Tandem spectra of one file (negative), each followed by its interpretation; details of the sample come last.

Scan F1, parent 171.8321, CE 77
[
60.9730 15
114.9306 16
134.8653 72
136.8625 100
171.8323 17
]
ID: Reads as inorganic or metal-containing ion. A better scan would help confirm this. Eluted at 19.3 min.

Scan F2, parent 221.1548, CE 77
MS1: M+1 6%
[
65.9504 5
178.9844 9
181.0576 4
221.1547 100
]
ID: Tentative composition C14H21O2-. Possibly formed in the source. Eluted at 19.3 min.

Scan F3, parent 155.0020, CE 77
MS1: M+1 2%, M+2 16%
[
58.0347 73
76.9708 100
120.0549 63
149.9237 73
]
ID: Tentative composition C3H7O5S-. Eluted at 19.3 min.

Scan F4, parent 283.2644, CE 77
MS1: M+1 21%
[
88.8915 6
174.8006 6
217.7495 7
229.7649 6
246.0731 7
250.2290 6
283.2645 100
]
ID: Tentative composition C18H35O2-. Eluted at 19.3 min.

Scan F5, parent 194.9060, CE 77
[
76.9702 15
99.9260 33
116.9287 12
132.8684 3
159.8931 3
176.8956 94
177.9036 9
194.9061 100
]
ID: Reads as inorganic or metal-containing ion. Eluted at 19.3 min.

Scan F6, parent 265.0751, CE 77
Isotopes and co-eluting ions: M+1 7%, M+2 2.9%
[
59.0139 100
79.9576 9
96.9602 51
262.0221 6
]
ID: The ion is C10H17O6S-. A better scan would help confirm this. Eluted at 19.3 min.
Peaks: 96.9602 HO4S-; 59.0139 C2H3O2-

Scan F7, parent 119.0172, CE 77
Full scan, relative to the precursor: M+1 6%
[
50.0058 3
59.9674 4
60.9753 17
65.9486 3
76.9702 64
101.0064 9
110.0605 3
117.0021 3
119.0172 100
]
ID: Tentative composition C4H7O2S-. Class: Sulfonyls. Eluted at 19.4 min.
Peaks: 119.0172 precursor; 101.0064 C4H5OS- (loss of H2O); 76.9702 CHO2S- (loss of C3H6); 60.9753 CHOS- (loss of C3H6O)

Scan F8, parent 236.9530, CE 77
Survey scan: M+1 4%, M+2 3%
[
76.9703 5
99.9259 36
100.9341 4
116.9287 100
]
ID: Reads as inorganic or metal-containing ion. A better scan would help confirm this. Eluted at 19.4 min.

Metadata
Species: Escherichia coli
Acquired on: Thermo Orbitrap Exploris 240
Sample metadata: strain: clinical isolate; dose: 4x MIC; time: 0 h; material: bacterial cell pellet
Project: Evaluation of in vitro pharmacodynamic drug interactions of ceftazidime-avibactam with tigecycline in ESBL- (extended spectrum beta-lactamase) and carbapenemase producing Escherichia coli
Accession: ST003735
